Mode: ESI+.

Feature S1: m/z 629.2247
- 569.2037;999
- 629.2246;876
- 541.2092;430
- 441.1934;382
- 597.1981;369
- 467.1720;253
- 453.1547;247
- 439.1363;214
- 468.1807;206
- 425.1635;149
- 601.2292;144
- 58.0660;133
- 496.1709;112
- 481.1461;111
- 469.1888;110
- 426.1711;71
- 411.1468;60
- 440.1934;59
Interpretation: Fragment formulas: 597.1981 C32H29N4O8+, 569.2037 C31H29N4O7+, 541.2092 C30H29N4O6+, 453.1547 C25H25O8+. Ion formula probably C33H33N4O9+. Energy setting: 27.5.

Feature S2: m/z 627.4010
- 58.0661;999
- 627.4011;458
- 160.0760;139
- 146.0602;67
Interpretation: Peaks explained: 160.0760 C10H10NO+, 58.0661 C3H8N+. Ion formula probably C36H55N2O7+. Energy setting: 27.5.

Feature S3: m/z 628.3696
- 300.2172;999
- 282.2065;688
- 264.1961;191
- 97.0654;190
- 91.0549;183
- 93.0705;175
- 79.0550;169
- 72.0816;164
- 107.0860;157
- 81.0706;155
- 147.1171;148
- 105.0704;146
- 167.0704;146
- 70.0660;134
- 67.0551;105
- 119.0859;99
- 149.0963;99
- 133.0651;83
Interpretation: Fragments: 300.2172 C16H30NO4+, 282.2065 C16H28NO3+. Ion formula probably C32H54NO11+. Energy setting: 27.5.

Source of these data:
Organism listed for the study: Zanthoxylum armatum
MS platform: Q Exactive
Data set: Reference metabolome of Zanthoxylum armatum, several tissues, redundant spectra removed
